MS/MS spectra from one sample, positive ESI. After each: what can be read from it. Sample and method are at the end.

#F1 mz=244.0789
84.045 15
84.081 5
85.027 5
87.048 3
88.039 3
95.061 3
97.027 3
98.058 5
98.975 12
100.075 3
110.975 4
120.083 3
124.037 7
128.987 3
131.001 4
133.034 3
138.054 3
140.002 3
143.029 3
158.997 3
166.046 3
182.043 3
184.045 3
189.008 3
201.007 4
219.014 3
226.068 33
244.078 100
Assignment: Ion formula probably C8H15NNaO6+. (p = 0.66). It comes off at 0.2 min.
Annotated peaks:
- 244.078 precursor
- 226.068 C8H13NNaO5+ loss of H2O
- 166.046 C6H9NNaO3+ loss of C2H6O3
- 124.037 C4H7NNaO2+
- 100.075 C5H10NO+
- 98.058 C3H9NNaO+
- 88.039 C3H6NO2+
- 84.081 C5H10N+
- 84.045 C4H6NO+

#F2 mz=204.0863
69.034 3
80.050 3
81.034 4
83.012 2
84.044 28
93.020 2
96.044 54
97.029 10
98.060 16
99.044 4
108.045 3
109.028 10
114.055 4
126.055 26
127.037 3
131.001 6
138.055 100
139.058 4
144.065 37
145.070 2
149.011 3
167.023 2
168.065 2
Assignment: The ion is C8H14NO5+. Class: Organooxygen compounds. This scan alone may not settle the call. (p = 0.96). It comes off at 0.2 min.
Annotated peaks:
- 144.065 C6H10NO3+ loss of C2H4O2
- 138.055 C7H8NO2+ loss of CH6O3
- 126.055 C6H8NO2+ loss of C2H6O3
- 114.055 C5H8NO2+ loss of C3H6O3
- 109.028 C6H5O2+ loss of C2H9NO3
- 98.060 C5H8NO+
- 97.029 C5H5O2+
- 96.044 C5H6NO+
- 84.044 C4H6NO+
- 81.034 C5H5O+

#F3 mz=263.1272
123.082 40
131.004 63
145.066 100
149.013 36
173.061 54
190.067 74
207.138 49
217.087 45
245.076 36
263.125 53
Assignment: Ion formula probably C15H19O4+. (p = 0.72). It comes off at 3.5 min.
Annotated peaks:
- 263.125 precursor
- 217.087 C13H13O3+ loss of C2H6O
- 207.138 C13H19O2+ loss of C2O2
- 173.061 C11H9O2+ loss of C4H10O2
- 145.066 C10H9O+
- 123.082 C8H11O+

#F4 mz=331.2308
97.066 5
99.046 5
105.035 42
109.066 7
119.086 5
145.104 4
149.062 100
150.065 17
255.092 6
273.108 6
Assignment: Candidate ion formulas, none certain: C18H35O3S+ (score 0.31, explains 69%). It comes off at 4.2 min.

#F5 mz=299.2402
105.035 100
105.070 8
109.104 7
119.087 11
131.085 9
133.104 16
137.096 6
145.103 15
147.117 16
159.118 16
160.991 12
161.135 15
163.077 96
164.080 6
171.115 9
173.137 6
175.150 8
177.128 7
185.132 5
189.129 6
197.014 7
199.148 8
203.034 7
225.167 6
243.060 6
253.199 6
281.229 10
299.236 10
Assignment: The ion is C21H31O+. It comes off at 4.6 min.

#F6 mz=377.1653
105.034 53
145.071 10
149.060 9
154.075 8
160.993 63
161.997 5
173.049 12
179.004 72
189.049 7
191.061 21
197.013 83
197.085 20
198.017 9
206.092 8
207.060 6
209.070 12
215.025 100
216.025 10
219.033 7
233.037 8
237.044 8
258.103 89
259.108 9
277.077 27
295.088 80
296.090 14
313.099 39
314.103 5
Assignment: Candidate ion formulas, none certain: C18H25N4O3S+ (score 0.18, explains 100%). It comes off at 4.6 min.

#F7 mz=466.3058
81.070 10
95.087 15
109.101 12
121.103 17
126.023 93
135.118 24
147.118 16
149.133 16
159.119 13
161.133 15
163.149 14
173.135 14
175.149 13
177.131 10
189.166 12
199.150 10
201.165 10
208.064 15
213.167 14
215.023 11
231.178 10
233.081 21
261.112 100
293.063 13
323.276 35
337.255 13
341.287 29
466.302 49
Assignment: Small ions: 163.149 C12H19+, 135.118 C10H15+, 121.103 C9H13+, 95.087 C7H11+. It comes off at 4.6 min.

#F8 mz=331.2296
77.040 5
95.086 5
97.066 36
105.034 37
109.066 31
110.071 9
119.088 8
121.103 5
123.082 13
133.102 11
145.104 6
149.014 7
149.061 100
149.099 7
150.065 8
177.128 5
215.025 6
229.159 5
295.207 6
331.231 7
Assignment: Small ions: 123.082 C8H11O+, 95.086 C7H11+. Candidate ion formulas, none certain: C18H35O3S+ (score 0.34, explains 80%). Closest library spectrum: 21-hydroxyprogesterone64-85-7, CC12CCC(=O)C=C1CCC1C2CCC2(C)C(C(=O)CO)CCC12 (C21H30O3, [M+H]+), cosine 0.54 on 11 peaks; too weak to name it. It comes off at 4.7 min.

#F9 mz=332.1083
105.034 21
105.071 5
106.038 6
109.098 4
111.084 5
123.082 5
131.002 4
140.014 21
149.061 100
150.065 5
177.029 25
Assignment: Candidate ion formulas, none certain: C12H18N3O8+ (score 0.36, explains 84%). It comes off at 5.0 min.

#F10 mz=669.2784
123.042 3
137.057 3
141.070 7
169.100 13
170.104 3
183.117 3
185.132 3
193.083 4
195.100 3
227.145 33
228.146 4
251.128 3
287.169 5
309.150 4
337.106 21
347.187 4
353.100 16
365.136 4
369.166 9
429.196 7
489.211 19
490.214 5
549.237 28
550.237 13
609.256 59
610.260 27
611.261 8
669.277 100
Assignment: Ion formula probably C30H46NaO15+. (p = 0.69). It comes off at 5.3 min.
Annotated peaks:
- 669.277 precursor
- 489.211 C24H34NaO9+
- 429.196 C17H33O12+
- 369.166 C20H26NaO5+
- 347.187 C20H27O5+
- 309.150 C20H21O3+
- 227.145 C16H19O+
- 193.083 C9H14NaO3+
- 183.117 C14H15+
- 141.070 C11H9+
- 137.057 C6H10NaO2+

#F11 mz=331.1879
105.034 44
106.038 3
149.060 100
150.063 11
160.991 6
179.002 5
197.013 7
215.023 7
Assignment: [M+Na]+ of C18H28O4; best candidate, uncertain: 2-(2-heptoxyethoxy)ethyl benzoate, CCCCCCCOCCOCCOC(=O)c1ccccc1. (p = 0.57). It comes off at 5.9 min.
Annotated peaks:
- 149.060 C9H9O2+
- 105.034 C7H5O+
Chance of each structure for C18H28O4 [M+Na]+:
- 2-(2-heptoxyethoxy)ethyl benzoate, CCCCCCCOCCOCCOC(=O)c1ccccc1: 0.57
- not listed: 0.43

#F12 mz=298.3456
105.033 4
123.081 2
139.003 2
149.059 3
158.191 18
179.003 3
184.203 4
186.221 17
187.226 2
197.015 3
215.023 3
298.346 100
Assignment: The ion is C20H44N+. Class: Organonitrogen compounds. This scan alone may not settle the call. (p = 0.94). It comes off at 6.6 min.
Annotated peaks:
- 298.346 precursor
- 186.221 C12H28N+
- 158.191 C10H24N+

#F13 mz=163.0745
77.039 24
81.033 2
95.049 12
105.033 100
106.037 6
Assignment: Ion C10H11O2+, likely [M+H]+ of C10H10O2; structure open. This scan alone may not settle the call. (p = 0.89). It comes off at 6.7 min.
Annotated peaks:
- 105.033 C7H5O+ loss of C3H6O
- 95.049 C6H7O+ loss of C4H4O
- 77.039 C6H5+ loss of C4H6O2
Chance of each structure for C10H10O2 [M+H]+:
- Benzoylacetone, CC(=O)CC(=O)c1ccccc1: 0.35
- cyclopropyl benzoate, O=C(OC1CC1)c1ccccc1: 0.07
- Allyl benzoate, C=CCOC(=O)c1ccccc1: 0.06
- not listed: 0.52

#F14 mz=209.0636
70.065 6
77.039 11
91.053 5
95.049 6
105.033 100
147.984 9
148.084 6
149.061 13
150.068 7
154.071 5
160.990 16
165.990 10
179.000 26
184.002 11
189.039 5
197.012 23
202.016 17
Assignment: Possibly a dimer of the ion at 105.033. Candidate ion formulas, none certain: C11H13O2S+ (score 0.50, explains 39%). It comes off at 6.8 min.

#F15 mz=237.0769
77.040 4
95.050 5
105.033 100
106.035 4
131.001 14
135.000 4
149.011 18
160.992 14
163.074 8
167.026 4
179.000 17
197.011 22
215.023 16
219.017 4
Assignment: Mass differences fit C5H8O4 to 105.033. Candidate ion formulas, none certain: C12H14ClN2O+ (score 0.14, explains 59%). It comes off at 6.8 min.

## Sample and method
Source: Homo sapiens
Mass spectrometer: maXis
Clinical group: preterm infant
Material: infant stool
Method: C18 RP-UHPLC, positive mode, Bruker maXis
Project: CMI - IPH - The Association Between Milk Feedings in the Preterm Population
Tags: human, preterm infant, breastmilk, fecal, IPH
